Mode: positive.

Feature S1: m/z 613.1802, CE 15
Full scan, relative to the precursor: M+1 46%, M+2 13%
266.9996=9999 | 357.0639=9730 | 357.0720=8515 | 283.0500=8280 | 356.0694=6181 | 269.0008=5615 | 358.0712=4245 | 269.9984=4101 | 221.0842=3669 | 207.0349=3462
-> Ranked ion formulas (unconfirmed): C19H34N4NaO17+ 0.17. Eluted at 11.8 min.

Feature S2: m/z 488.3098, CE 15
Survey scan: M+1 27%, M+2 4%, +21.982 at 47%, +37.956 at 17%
445.2679=9999 [C21H43NaO6P+ (C2H5N lost)] | 446.2719=3247 | 176.9934=2163 | 365.2980=796 | 488.3047=792 | 327.2245=478 | 447.2779=458 | 427.2673=450 | 216.8411=374 | 199.0928=313
-> Tentatively the lipid LPE O-18:1 (C23H48NO6P, [M+Na]+). This scan alone may not settle the call. Eluted at 9.5 min.

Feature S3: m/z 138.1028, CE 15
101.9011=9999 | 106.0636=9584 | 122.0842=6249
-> Ion formula probably C7H12N3+. This scan alone may not settle the call. Some main peaks are unassigned, so the spectrum may be mixed. The spectrum may be mixed. Eluted at 12.8 min.

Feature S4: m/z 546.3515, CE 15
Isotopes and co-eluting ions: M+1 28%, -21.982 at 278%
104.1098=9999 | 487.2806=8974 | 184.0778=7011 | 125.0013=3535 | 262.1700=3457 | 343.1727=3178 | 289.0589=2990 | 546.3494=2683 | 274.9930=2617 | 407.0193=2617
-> Ion formula C26H54NNaO7P+; adduct and structure open. Another ion of the same compound would help confirm this. Eluted at 9.4 min.

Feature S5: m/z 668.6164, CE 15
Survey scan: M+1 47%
283.2631=9999 [C18H35O2+] | 311.2945=9828 [C20H39O2+] | 668.6162=7011 [C41H82NO5+ precursor] | 284.2654=2722 | 312.2979=2267 | 313.3011=247 | 537.0873=226
-> Ion formula probably C41H82NO5+. Eluted at 9.7 min.

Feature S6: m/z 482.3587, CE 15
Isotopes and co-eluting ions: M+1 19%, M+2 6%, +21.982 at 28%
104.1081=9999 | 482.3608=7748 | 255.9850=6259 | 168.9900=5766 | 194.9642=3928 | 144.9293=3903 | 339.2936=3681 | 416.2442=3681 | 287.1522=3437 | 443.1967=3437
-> Ion formula C24H53NO6P+; adduct and structure open. This scan alone may not settle the call. Some main peaks are unassigned, so the spectrum may be mixed. Eluted at 8.9 min.

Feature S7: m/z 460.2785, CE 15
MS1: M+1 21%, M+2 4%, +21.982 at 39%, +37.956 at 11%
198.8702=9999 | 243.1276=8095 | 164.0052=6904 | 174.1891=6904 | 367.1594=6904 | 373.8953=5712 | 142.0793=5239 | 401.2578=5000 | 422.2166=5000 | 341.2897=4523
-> Ion formula C21H44NNaO6P+; adduct and structure open. Another ion of the same compound would help confirm this. Some main peaks are unassigned, so the spectrum may be mixed. Eluted at 8.9 min.

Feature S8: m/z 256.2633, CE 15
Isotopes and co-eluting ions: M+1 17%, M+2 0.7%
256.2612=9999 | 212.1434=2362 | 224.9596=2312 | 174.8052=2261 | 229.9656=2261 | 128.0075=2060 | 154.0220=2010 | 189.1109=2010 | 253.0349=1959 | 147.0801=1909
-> Ion formula probably C16H34NO+. Some main peaks are unassigned, so the spectrum may be mixed. Eluted at 9.6 min.

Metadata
MS platform: Waters SYNAPT G2-S
